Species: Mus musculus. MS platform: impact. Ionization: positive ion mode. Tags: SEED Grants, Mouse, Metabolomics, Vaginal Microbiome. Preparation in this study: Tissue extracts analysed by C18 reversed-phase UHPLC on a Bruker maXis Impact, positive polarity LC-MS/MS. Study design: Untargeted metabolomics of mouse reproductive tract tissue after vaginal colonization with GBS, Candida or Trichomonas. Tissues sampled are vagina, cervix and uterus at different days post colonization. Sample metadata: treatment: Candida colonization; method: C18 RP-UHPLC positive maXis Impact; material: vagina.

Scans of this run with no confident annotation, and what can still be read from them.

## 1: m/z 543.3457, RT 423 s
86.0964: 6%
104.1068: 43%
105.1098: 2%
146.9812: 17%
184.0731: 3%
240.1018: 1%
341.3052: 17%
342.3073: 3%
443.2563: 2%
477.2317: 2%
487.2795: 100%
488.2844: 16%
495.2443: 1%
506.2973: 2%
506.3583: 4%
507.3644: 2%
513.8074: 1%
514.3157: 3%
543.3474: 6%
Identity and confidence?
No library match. Formula: undetermined. Low-mass fragments fit 104.1068 C5H14NO+, 86.0964 C5H12N+. Commonly read as 104.1068 (choline), though other structures fit.

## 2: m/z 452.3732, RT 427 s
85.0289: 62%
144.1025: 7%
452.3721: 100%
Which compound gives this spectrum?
Composition C27H50NO4+; not identified further. Estimated probability 0.99.
Peak assignments: 452.3721 C27H50NO4+ (precursor) | 144.1025 C7H14NO2+ | 85.0289 C4H5O2+

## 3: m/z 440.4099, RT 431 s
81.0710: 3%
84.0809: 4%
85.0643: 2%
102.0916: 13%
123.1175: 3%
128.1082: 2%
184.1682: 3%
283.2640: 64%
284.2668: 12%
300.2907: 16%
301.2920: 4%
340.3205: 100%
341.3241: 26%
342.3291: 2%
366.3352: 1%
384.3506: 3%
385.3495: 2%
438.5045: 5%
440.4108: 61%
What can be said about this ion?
Ion C27H54NO3+, likely [M+H]+ of C27H53NO3; structure open.

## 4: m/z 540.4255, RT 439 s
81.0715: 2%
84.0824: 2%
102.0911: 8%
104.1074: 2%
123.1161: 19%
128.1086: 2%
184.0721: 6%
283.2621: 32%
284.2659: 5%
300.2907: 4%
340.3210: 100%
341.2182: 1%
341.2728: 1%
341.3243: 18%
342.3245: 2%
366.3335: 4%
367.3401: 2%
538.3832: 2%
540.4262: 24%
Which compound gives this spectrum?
Ion C31H58NO6+, likely [M+H]+ of C31H57NO6; structure open. Likely class: Fatty Acyls. Estimated probability 0.81.
Candidates for C31H57NO6 [M+H]+, with the chance of each: CCCCCCCCCCCCCCCC(=O)OCCN1C(C)(C)CC(OC(=O)CCC(=O)O)CC1(C)C (in silico) 23% | none of these 77%
Peak assignments: 540.4262 C31H58NO6+ (precursor) | 340.3210 C21H42NO2+ | 283.2621 C18H35O2+ | 123.1161 C9H15+ | 102.0911 C5H12NO+

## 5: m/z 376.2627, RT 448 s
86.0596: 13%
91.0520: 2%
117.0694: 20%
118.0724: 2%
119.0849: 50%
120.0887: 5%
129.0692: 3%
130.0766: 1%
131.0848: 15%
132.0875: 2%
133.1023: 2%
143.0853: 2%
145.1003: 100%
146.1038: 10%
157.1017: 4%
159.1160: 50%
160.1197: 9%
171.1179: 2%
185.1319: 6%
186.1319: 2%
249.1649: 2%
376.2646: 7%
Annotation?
Ion C26H34NO+, likely [M+H]+ of C26H33NO; structure open. Estimated probability 0.88.
Peak assignments: 376.2646 C26H34NO+ (precursor) | 185.1319 C14H17+ | 159.1160 C12H15+ | 145.1003 C11H13+ | 131.0848 C10H11+ | 119.0849 C9H11+ | 117.0694 C9H9+ | 86.0596 C4H8NO+

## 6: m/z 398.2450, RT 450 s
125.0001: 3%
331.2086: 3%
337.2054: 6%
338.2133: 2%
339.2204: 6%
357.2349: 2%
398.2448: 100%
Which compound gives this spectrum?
Composition C26H33NNaO+; not identified further. Another ion of the same compound would help confirm this.

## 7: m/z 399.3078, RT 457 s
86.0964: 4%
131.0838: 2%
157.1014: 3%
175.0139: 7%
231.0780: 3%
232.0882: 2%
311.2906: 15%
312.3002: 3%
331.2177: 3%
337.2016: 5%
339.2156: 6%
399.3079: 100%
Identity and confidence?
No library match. Formula: undetermined. Low-mass fragments fit 157.1014 C12H13+, 86.0964 C5H12N+. Commonly read as 86.0964 (leucine or isoleucine immonium), though other structures fit.

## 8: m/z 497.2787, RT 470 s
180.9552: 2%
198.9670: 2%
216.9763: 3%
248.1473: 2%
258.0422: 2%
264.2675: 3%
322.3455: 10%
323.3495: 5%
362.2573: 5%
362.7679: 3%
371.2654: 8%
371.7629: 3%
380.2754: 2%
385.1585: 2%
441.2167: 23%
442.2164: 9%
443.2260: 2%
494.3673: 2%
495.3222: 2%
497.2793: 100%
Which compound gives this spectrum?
Ion formula probably C24H41N4O5S+. A better scan would help confirm this.

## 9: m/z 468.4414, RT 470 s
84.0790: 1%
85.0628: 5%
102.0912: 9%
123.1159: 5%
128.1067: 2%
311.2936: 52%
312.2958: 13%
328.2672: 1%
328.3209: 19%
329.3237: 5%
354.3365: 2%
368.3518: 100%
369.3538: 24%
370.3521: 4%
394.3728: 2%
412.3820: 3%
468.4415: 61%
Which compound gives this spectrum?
[M+H]+ of C29H57NO3; a weak lead is CCCCCCCCCCCCCCCCCC(=O)OCCN1C(C)(C)CC(O)CC1(C)C or something close to it. Likely class: Fatty Acyls. Estimated probability 0.63.
Candidates for C29H57NO3 [M+H]+, with the chance of each: CCCCCCCCCCCCCCCCCC(=O)OCCN1C(C)(C)CC(O)CC1(C)C 63% | none of these 37%
Peak assignments: 468.4415 C29H58NO3+ (precursor) | 368.3518 C23H46NO2+ | 328.3209 C20H42NO2+ | 311.2936 C20H39O2+ | 123.1159 C9H15+ | 102.0912 C5H12NO+

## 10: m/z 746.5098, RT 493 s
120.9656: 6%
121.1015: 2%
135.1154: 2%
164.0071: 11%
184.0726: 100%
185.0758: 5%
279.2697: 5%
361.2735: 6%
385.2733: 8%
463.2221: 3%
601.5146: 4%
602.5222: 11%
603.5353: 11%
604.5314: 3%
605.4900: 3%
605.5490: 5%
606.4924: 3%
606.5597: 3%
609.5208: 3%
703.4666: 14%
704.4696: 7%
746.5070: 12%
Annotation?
Ion formula probably C41H74NNaO7P+. Estimated probability 0.59.
Peak assignments: 746.5070 C41H74NNaO7P+ (precursor) | 703.4666 C39H69NaO7P+ (loss of C2H5N) | 603.5353 C39H71O4+ | 601.5146 C37H70NaO4+ | 385.2733 C25H37O3+ | 361.2735 C23H37O3+ | 164.0071 C2H8NNaO4P+

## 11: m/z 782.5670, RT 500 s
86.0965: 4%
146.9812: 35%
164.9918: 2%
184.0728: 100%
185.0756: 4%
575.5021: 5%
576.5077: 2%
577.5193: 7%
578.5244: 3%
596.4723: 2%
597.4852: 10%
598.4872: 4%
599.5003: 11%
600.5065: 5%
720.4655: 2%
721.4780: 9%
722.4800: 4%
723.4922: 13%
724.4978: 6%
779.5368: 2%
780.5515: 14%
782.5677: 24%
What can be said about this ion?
Ion formula probably C44H81NO8P+. Likely class: Glycerophospholipids. Estimated probability 0.70.
Peak assignments: 782.5677 C44H81NO8P+ (precursor) | 723.4922 C41H72O8P+ (loss of C3H9N) | 599.5003 C39H67O4+ | 577.5193 C37H69O4+ | 575.5021 C37H67O4+ | 86.0965 C5H12N+

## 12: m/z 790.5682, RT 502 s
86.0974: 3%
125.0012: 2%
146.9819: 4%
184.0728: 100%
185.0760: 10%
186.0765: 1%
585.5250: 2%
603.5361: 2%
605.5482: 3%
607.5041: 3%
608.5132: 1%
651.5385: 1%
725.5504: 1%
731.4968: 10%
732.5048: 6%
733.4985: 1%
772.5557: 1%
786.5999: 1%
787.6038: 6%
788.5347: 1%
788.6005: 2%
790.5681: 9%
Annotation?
Ion formula probably C44H82NNaO7P+. A better scan would help confirm this. Estimated probability 0.61.
Peak assignments: 790.5681 C44H82NNaO7P+ (precursor) | 731.4968 C41H73NaO7P+ (loss of C3H9N) | 146.9819 C2H5NaO4P+

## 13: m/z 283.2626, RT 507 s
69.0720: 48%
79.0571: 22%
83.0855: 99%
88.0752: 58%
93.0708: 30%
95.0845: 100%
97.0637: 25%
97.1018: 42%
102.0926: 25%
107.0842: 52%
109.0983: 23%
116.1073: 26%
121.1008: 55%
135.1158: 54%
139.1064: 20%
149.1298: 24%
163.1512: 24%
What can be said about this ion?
Composition C18H35O2+; not identified further. A better scan would help confirm this. Estimated probability 0.97.
Peak assignments: 135.1158 C10H15+ | 121.1008 C9H13+ | 97.1018 C7H13+ | 97.0637 C6H9O+ | 95.0845 C7H11+ | 83.0855 C6H11+

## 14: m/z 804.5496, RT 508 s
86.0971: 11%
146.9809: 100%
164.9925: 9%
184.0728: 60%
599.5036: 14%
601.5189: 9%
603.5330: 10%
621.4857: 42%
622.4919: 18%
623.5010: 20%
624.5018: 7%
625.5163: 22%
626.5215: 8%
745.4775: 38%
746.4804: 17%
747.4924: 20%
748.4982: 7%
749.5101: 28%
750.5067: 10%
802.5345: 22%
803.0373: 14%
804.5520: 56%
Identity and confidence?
A weak lead: PC 36:4, C44H80NO8P, [M+Na]+. Estimated probability 0.58.
Peak assignments: 804.5520 C44H80NNaO8P+ (precursor) | 747.4924 C41H73NaO8P+ (loss of C3H7N) | 745.4775 C41H71NaO8P+ (loss of C3H9N) | 601.5189 C39H69O4+ | 599.5036 C39H67O4+ | 164.9925 C2H7NaO5P+ | 146.9809 C2H5NaO4P+ | 86.0971 C5H12N+

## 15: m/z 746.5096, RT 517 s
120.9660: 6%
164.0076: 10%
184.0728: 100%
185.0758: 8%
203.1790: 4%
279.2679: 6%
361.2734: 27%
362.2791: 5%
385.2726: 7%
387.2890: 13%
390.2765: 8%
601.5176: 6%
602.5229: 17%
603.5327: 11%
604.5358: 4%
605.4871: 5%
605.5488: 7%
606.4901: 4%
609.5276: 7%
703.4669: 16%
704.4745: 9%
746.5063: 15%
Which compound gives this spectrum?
Ion formula probably C41H74NNaO7P+. Estimated probability 0.59.
Peak assignments: 746.5063 C41H74NNaO7P+ (precursor) | 703.4669 C39H69NaO7P+ (loss of C2H5N) | 605.4871 C39H66NaO3+ | 387.2890 C25H39O3+ | 385.2726 C25H37O3+ | 361.2734 C23H37O3+ | 279.2679 C19H35O+ | 164.0076 C2H8NNaO4P+

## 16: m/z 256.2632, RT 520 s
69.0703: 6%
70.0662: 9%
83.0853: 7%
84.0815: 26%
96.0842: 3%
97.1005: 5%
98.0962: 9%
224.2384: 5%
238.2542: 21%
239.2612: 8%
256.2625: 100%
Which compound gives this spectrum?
Ion C16H34NO+, likely [M+H]+ of C16H33NO; structure open. A better scan would help confirm this. Estimated probability 0.78.
Peak assignments: 256.2625 C16H34NO+ (precursor) | 98.0962 C6H12N+ | 97.1005 C7H13+ | 84.0815 C5H10N+ | 83.0853 C6H11+ | 69.0703 C5H9+

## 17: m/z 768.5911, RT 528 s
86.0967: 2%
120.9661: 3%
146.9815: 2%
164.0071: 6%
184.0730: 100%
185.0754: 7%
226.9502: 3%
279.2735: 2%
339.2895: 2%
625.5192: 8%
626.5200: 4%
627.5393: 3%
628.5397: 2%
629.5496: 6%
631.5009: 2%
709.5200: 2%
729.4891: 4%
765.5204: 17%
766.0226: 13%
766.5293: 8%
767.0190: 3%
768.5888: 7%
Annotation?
Probably PC O-36:4, C44H82NO7P, as [M+H]+. A better scan would help confirm this. Estimated probability 0.71.
Peak assignments: 768.5888 C44H83NO7P+ (precursor) | 629.5496 C41H73O4+ | 625.5192 C41H69O4+

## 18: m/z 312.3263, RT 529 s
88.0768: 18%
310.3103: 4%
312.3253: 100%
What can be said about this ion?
Composition C20H42NO+; not identified further. A better scan would help confirm this.

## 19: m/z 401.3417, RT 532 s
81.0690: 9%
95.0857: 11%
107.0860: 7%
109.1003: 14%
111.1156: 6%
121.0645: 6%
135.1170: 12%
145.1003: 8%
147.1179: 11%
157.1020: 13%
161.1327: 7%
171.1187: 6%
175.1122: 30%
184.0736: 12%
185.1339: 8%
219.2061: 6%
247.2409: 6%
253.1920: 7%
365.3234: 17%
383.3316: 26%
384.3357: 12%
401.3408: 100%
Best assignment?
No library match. Formula: undetermined. Precursor loses H2O to 383.3316. Low-mass fragments fit 161.1327 C12H17+, 145.1003 C11H13+, 135.1170 C10H15+, 121.0645 C8H9O+, 95.0857 C7H11+.

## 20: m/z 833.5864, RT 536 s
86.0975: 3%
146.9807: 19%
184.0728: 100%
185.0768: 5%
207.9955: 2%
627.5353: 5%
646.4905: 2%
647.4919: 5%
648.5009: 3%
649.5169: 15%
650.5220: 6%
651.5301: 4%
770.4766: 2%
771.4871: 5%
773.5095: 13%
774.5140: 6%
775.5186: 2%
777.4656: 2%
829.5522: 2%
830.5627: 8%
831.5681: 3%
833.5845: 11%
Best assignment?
Probably PC 40:7, C48H82NO8P, as [M+H]+. The selected precursor is its M+1 isotope peak. Estimated probability 0.79.

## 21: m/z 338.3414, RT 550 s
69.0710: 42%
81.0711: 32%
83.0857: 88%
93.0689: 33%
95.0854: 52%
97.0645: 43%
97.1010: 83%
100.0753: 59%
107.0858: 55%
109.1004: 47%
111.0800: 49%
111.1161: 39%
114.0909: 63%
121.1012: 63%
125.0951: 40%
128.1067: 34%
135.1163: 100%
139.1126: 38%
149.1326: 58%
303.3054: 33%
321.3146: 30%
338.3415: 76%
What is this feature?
Ion C22H44NO+, likely [M+H]+ of C22H43NO; structure open. Likely class: Fatty Acyls. Estimated probability 0.97.
Peak assignments: 338.3415 C22H44NO+ (precursor) | 321.3146 C22H41O+ (loss of NH3) | 149.1326 C11H17+ | 135.1163 C10H15+ | 128.1067 C7H14NO+ | 125.0951 C8H13O+ | 121.1012 C9H13+ | 114.0909 C6H12NO+ | 111.1161 C8H15+ | 111.0800 C7H11O+ | 109.1004 C8H13+ | 107.0858 C8H11+ | 100.0753 C5H10NO+ | 97.1010 C7H13+ | 97.0645 C6H9O+ | 95.0854 C7H11+ | 93.0689 C7H9+ | 83.0857 C6H11+

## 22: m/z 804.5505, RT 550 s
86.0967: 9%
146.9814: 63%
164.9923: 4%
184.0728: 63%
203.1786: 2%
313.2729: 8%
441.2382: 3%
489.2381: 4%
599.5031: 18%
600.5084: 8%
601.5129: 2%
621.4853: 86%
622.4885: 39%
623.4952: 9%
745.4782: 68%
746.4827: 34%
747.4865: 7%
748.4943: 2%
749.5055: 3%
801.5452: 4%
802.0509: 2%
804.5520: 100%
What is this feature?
A weak lead: PC 36:4, C44H80NO8P, [M+Na]+. Estimated probability 0.61.
Peak assignments: 804.5520 C44H80NNaO8P+ (precursor) | 745.4782 C41H71NaO8P+ (loss of C3H9N) | 599.5031 C39H67O4+ | 489.2381 C25H39NaO6P+ | 313.2729 C19H37O3+ | 164.9923 C2H7NaO5P+ | 146.9814 C2H5NaO4P+ | 86.0967 C5H12N+
